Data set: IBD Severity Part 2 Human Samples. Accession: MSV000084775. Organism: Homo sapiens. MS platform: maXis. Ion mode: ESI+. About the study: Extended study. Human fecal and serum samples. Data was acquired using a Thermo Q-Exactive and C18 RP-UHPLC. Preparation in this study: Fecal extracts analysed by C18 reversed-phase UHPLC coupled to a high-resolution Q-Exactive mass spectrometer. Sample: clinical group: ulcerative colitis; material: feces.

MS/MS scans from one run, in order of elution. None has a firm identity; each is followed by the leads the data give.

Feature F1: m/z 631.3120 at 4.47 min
87.0541 <0.054> [C3H7N2O+], 127.0382 <0.046> [C6H7O3+], 166.0877 <0.076>, 180.0994 <0.166>, 202.0825 <0.274> [C10H13NNaO2+], 298.1126 <0.048> [C14H17N3NaO3+], 300.1372 <0.046> [C21H18NO+], 301.1564 <0.058>, 303.1267 <0.049>, 323.1365 <0.073>, 324.1437 <0.057>, 325.1494 <0.232>, 326.1557 <0.162>, 327.1291 <0.118>, 328.1407 <0.069>, 329.1482 <1.000>, 330.1495 <0.183>, 343.1248 <0.144>, 454.1915 <0.087>, 480.2098 <0.059>, 525.1516 <0.045>, 532.1245 <0.047>, 560.2697 <0.050>, 562.1626 <0.050>, 586.1761 <0.069>, 611.2071 <0.056>, 613.1004 <0.080>, 629.2287 <0.052>, 629.2925 <0.065>, 629.3346 <0.058>
Annotation: Ion C33H44N4NaO7+, likely [M+Na]+ of C33H44N4O7; structure open. Class: Tetrapyrroles and derivatives. Another ion of the same compound would help confirm this. Confidence 0.81.

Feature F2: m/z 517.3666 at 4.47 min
84.0811 <0.367> [C5H10N+], 86.0961 <0.157> [C5H12N+], 95.0844 <0.137> [C7H11+], 107.0849 <0.212> [C8H11+], 109.0994 <0.126> [C8H13+], 119.0815 <0.139> [C4H11N2O2+], 124.0734 <0.122>, 128.0663 <0.115>, 129.1013 <0.505> [C6H13N2O+], 130.0848 <0.869> [C6H12NO2+], 145.0977 <0.208>, 147.1110 <0.695> [C6H15N2O2+], 148.1191 <0.119>, 171.1255 <0.115>, 180.1010 <0.505> [C10H14NO2+], 185.1303 <0.157> [C14H17+], 188.1487 <0.168>, 203.1734 <0.119> [C10H23N2O2+], 213.1611 <0.161> [C16H21+], 215.1835 <0.131>, 235.1409 <0.115>, 263.1747 <0.128> [C15H23N2O2+], 301.1643 <0.128> [C18H23NO3+•], 302.0411 <0.148>, 309.2563 <1.000> [C23H33+], 310.2605 <0.122>, 319.2497 <0.131> [C20H33NO2+•], 327.2722 <0.155>, 337.2507 <0.330> [C24H33O+], 355.2643 <0.551>, 356.2850 <0.139>, 364.1231 <0.126>, 455.2554 <0.126>, 501.3715 <0.352>, 515.2853 <0.286>, 517.3633 <0.719> [C30H49N2O5+ precursor]
Annotation: Tentative composition C30H49N2O5+. Confidence 0.60.

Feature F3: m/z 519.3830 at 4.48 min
84.0790 <0.049>, 95.0836 <0.058>, 124.0747 <0.029> [C7H10NO+], 129.1010 <0.095> [C6H13N2O+], 130.0630 <0.036>, 130.0853 <0.125> [C6H12NO2+], 145.0991 <0.070>, 147.0852 <0.026>, 147.1119 <0.208> [C6H15N2O2+], 180.1010 <0.076> [C10H14NO2+], 187.0706 <0.027> [C7H11N2O4+], 199.1452 <0.045>, 206.0793 <0.031> [C11H12NO3+], 210.9066 <0.029>, 215.1789 <0.038> [C16H23+], 227.1396 <0.036>, 227.1797 <0.044>, 241.1918 <0.034>, 245.1507 <0.048> [C16H21O2+], 259.1721 <0.029>, 269.0901 <0.028>, 303.1663 <0.058>, 309.2565 <0.248> [C23H33+], 310.2632 <0.062> [C23H34+•], 319.2397 <0.055>, 321.1401 <0.029>, 337.2498 <0.059>, 338.2580 <0.034> [C24H34O+•], 354.7353 <0.025>, 355.2635 <0.111> [C24H35O2+], 396.1309 <0.028>, 481.2336 <0.032>, 483.3591 <0.040>, 501.3710 <0.084>, 517.2842 <0.033>, 519.3790 <1.000> [C30H51N2O5+ precursor]
Annotation: Tentative composition C30H51N2O5+. Confidence 0.84.
Possible structures (probability): CC(CCC(=O)NC(CCCCN)C(=O)O)C12CCC3C4C(O)CC5CC(O)CCC5(C)C4CCC31C2 as [M+H]+: 0.09; Lys-bMCA, CC(CCC(=O)NC(CCCCN)C(=O)O)C1CCC2C3C(O)C(O)C4CC(O)CCC4(C)C3CCC12C as [M+H-H2O]+ (in silico): 0.05; none of these: 0.86

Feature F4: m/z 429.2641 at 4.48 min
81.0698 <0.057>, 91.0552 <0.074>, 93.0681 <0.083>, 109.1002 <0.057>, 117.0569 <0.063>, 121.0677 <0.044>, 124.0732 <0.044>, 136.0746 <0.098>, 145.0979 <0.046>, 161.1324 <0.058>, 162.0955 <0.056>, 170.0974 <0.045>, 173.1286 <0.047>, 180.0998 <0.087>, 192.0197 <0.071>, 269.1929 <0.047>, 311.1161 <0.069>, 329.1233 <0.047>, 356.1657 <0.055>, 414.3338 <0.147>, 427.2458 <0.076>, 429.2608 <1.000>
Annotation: Tentative composition C24H38NaO5+. A better scan would help confirm this.

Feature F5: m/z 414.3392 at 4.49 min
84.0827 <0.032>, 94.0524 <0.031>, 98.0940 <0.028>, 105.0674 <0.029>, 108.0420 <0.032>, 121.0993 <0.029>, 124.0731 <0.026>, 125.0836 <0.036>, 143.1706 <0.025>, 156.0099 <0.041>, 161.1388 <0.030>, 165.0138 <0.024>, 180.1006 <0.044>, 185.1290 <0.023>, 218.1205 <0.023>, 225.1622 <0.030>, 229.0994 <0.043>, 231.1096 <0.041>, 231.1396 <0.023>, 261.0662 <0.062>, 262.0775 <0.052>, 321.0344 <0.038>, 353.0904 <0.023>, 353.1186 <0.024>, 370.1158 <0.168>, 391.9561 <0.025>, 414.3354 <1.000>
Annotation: Tentative composition C27H44NO2+.

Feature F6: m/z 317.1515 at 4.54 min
94.0540 <0.062>, 105.0692 <0.047> [C8H9+], 110.0602 <0.095> [C6H8NO+], 125.0808 <0.050>, 147.0674 <0.064>, 148.0372 <0.099>, 149.0186 <0.066>, 157.0907 <0.056>, 159.0925 <0.065>, 174.0908 <0.076> [C11H12NO+], 176.0319 <0.101>, 182.0909 <0.050>, 184.1107 <0.065> [C13H14N+], 185.1191 <0.071>, 188.1076 <0.051>, 192.9151 <0.047>, 199.0928 <0.119>, 201.1052 <0.098>, 201.1364 <0.123> [C13H17N2+], 202.1210 <0.094> [C13H16NO+], 211.1242 <0.048>, 212.1064 <0.053> [C14H14NO+], 213.0937 <0.050>, 228.1205 <0.050> [C11H18NO4+ (C6H3N lost)], 229.1327 <1.000> [C14H17N2O+ (C3H4O3 lost)], 230.1365 <0.171>, 243.1510 <0.068>, 257.1282 <0.402> [C15H17N2O2+ (C2H4O2 lost)], 258.1244 <0.094>, 271.1389 <0.092>
Annotation: Ion C17H21N2O4+, likely [M+H]+ of C17H20N2O4; structure open. Confidence 0.82.

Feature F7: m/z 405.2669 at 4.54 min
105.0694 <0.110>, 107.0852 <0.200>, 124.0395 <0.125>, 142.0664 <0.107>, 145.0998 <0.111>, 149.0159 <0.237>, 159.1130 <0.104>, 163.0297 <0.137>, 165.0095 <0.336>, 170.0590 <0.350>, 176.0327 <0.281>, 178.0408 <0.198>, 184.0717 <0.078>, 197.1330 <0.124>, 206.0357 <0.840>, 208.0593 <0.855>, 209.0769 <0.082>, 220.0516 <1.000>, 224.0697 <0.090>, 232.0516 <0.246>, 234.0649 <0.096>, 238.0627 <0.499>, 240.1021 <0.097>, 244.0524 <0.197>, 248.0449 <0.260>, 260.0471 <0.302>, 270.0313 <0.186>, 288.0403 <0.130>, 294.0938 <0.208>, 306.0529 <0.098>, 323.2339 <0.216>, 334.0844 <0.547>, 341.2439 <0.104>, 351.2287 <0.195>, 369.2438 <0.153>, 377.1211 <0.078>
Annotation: Tentative composition C24H37O5+. Much of the strong signal is not assigned to this ion.

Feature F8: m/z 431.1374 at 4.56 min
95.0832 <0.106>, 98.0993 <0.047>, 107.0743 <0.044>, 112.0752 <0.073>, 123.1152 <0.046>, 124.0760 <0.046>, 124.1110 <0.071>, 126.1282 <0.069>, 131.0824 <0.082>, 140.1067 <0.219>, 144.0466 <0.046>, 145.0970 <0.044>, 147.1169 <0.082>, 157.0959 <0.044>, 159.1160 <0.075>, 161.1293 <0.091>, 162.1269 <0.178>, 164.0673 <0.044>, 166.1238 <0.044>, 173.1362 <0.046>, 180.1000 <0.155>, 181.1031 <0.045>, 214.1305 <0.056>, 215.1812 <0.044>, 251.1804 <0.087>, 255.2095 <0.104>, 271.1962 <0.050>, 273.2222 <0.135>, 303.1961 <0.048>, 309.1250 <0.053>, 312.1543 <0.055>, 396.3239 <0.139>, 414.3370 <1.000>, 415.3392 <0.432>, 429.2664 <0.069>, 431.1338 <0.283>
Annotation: The ion is C20H25ClN2NaO5+. Another ion of the same compound would help confirm this. Much of the strong signal is not assigned to this ion.

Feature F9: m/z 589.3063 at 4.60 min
299.1386 <0.069> [C17H19N2O3+], 301.1523 <0.041> [C17H21N2O3+], 333.1849 <0.056> [C23H25O2+], 343.1640 <0.088> [C19H23N2O4+], 346.1911 <0.104>, 348.2063 <0.233>, 349.2102 <0.056>, 392.1975 <0.146> [C28H26NO+], 393.1990 <0.039>, 405.2043 <0.057> [C26H29O4+], 406.2116 <0.235>, 407.2137 <0.044>, 421.2352 <0.226>, 422.2383 <0.097>, 447.2138 <0.085> [C28H31O5+], 462.2019 <0.032>, 463.2075 <0.041> [C28H31O6+], 464.2167 <1.000>, 465.2242 <0.801> [C28H33O6+], 466.2312 <0.406> [C26H32N3O5+], 467.2361 <0.140>, 589.3005 <0.228> [C33H41N4O6+ precursor]
Annotation: Ion C33H41N4O6+, likely [M+H]+ of C33H40N4O6; structure open. Confidence 0.87.
Possible structures for C33H40N4O6 [M+H]+ (probability): CC=C1C(=CC2=NC(=Cc3[nH]c(CC4NC(=O)C(CC)=C4C)c(C)c3CCC(=O)O)C(CCC(=O)O)=C2C)NC(=O)C1C (in silico): 0.13; none of these: 0.87

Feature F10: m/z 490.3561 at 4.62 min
95.0851 <0.046> [C7H11+], 109.0669 <0.042>, 121.0614 <0.044>, 122.0979 <0.045>, 124.0732 <0.061>, 135.0799 <0.108> [C9H11O+], 147.1163 <0.053> [C11H15+], 160.1198 <0.045>, 161.1303 <0.094>, 165.0876 <0.052>, 171.1142 <0.051>, 173.1313 <0.067> [C13H17+], 180.1018 <0.101> [C10H14NO2+], 187.1497 <0.049>, 215.1776 <0.049> [C16H23+], 255.2123 <0.264>, 273.2219 <0.562>, 274.2198 <0.101>, 301.1558 <0.051>, 355.2612 <0.043> [C24H35O2+], 383.2955 <0.278>, 384.2980 <0.229> [C26H40O2+•], 394.3139 <0.047>, 412.3193 <0.330> [C27H42NO2+ (C2H6O3 lost)], 413.3207 <0.161>, 430.3286 <1.000> [C27H44NO3+ (C2H4O2 lost)], 431.3334 <0.252>, 432.3374 <0.089>, 445.2484 <0.043>, 447.2426 <0.046>, 451.2362 <0.056>, 463.2335 <0.057>, 472.3425 <0.103> [C29H46NO4+ (H2O lost)], 473.3476 <0.072>, 481.2523 <0.120>, 490.3505 <0.487> [C29H48NO5+ precursor]
Annotation: Tentative composition C29H48NO5+. A better scan would help confirm this. Confidence 0.89.

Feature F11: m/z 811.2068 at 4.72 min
78.0333 <0.040> [C5H4N+ (piece *c1cccnc1)], 106.0277 <1.000> [C6H4NO+ (piece *C(=O)c1cccnc1)], 107.0308 <0.079>, 124.0385 <0.077> [C6H6NO2+ (piece *OC(=O)c1cccnc1)], 229.0591 <0.076> [C12H9N2O3+], 442.1073 <0.035>, 460.1158 <0.090>, 565.1356 <0.037>, 688.1677 <0.136>, 689.1710 <0.043>, 811.1978 <0.506> [C42H31N6O12+ precursor]
Annotation: [M+H]+ of C42H30N6O12, probably inositol hexanicotinate, O=C(OC1C(OC(=O)c2cccnc2)C(OC(=O)c2cccnc2)C(OC(=O)c2cccnc2)C(OC(=O)c2cccnc2)C1OC(=O)c1cccnc1)c1cccnc1. Confidence 0.81.
Possible structures for C42H30N6O12 [M+H]+ (probability): inositol hexanicotinate, O=C(OC1C(OC(=O)c2cccnc2)C(OC(=O)c2cccnc2)C(OC(=O)c2cccnc2)C(OC(=O)c2cccnc2)C1OC(=O)c1cccnc1)c1cccnc1: 0.81; none of these: 0.19

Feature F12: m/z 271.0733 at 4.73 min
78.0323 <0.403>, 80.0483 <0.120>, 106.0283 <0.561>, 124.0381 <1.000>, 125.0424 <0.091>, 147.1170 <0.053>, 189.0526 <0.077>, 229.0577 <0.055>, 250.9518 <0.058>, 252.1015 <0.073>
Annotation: Tentative formulas, best first: C14H11N2O4+ (70% of fragment height). Top candidate: [M+H]+ of C14H10N2O4. Assuming C14H11N2O4+: fragment formulas: 189.0526 C11H9O3+, 124.0381 C6H6NO2+, 106.0283 C6H4NO+, 80.0483 C5H6N+, 78.0323 C5H4N+.

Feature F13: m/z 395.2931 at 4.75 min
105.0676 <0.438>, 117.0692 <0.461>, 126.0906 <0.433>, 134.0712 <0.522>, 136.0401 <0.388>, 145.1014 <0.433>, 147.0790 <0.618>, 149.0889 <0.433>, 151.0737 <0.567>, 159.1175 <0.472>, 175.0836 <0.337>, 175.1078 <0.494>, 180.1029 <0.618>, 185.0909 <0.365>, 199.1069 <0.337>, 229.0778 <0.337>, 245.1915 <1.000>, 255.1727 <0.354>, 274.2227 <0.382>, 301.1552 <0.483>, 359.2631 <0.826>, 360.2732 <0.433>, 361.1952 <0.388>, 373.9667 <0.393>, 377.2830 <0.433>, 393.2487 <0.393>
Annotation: Tentative composition C22H39N2O4+. A better scan would help confirm this.

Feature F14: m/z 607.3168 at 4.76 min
148.0748 <0.280> [C9H10NO+], 166.0855 <1.000> [C9H12NO2+], 167.0881 <0.088>, 168.0998 <0.037>, 180.1008 <0.157> [C10H14NO2+], 273.1597 <0.154> [C16H21N2O2+], 274.1620 <0.033>, 287.1362 <0.044> [C16H19N2O3+], 291.1703 <0.261> [C16H23N2O3+], 292.1721 <0.051>, 299.1379 <0.146> [C17H19N2O3+], 300.1426 <0.040>, 303.1696 <0.078> [C17H23N2O3+], 305.1492 <0.033>, 357.1499 <0.049>, 452.2204 <0.146> [C30H30NO3+], 453.2231 <0.054>, 462.2037 <0.084> [C31H28NO3+], 480.2115 <0.232>, 481.2206 <0.085> [C28H33O7+], 482.2259 <0.072> [C26H32N3O6+], 587.2881 <0.141>, 588.2894 <0.034>
Annotation: Tentative composition C33H43N4O7+. Confidence 0.88.

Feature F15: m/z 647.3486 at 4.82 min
273.1556 <0.049>, 325.1513 <0.050> [C19H21N2O3+], 355.1678 <0.042> [C25H23O2+], 381.1876 <0.106>, 386.1740 <0.040>, 397.1758 <0.305>, 398.1764 <0.179> [C17H26N4O7+•], 399.1897 <0.223> [C22H27N2O5+], 400.2033 <0.058> [C18H30N3O7+], 430.2003 <0.031>, 463.2414 <0.039>, 480.2395 <0.034>, 510.2589 <0.048>, 522.2586 <1.000>, 523.2617 <0.377>, 524.2645 <0.215>, 525.2846 <0.033>, 552.7811 <0.040>, 644.0009 <0.031>, 647.3425 <0.128> [C36H47N4O7+ precursor]
Annotation: Tentative composition C36H47N4O7+. Confidence 0.59.

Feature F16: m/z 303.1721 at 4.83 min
108.0784 <0.074>, 120.0798 <0.168> [C8H10N+], 124.0745 <0.248> [C7H10NO+], 134.0980 <0.061>, 142.0723 <0.084>, 148.0750 <0.144> [C9H10NO+], 166.0860 <0.125> [C9H12NO2+], 173.1077 <0.096>, 174.0897 <0.070> [C11H12NO+], 180.1015 <0.081> [C10H14NO2+], 184.1117 <0.080> [C13H14N+], 185.1065 <0.068> [C12H13N2+], 187.1222 <0.128> [C12H15N2+], 197.0817 <0.058>, 198.0933 <0.071>, 198.1256 <0.135> [C14H16N+], 199.0865 <0.085> [C12H11N2O+], 199.1323 <0.120> [C11H19O3+], 200.1345 <0.100>, 201.1401 <0.115>, 213.1077 <0.084>, 214.1132 <0.164>, 215.1172 <0.443> [C13H15N2O+ (C4H8O2 lost)], 215.1511 <0.113>, 216.1190 <0.080>, 226.1195 <0.141>, 227.1186 <0.219>, 228.1254 <0.286> [C14H16N2O+•], 229.1307 <0.153> [C14H17N2O+ (C3H6O2 lost)], 230.1404 <0.162> [C14H18N2O+•], 231.1494 <0.076> [C14H19N2O+ (C3H4O2 lost)], 243.1485 <1.000> [C15H19N2O+ (C2H4O2 lost)], 244.1508 <0.302>, 246.1345 <0.081>, 259.1448 <0.079>, 303.1715 <0.100> [C17H23N2O3+ precursor]
Annotation: Tentatively CCC1=C(C)C(=O)NC1=Cc1[nH]c(C)c(CCC(=O)O)c1C or a related isomer (C17H22N2O3, [M+H]+). Confidence 0.51.
Possible structures for C17H22N2O3 [M+H]+ (probability): CCC1=C(C)C(=O)NC1=Cc1[nH]c(C)c(CCC(=O)O)c1C: 0.20; CCC1=C(CC)C(=Cc2[nH]cc(CCC(=O)O)c2C)NC1=O: 0.04; CCC1=C(C)C(=O)NC1=Cc1cc(C)c(CCCC(=O)O)[nH]1: 0.03; none of these: 0.73
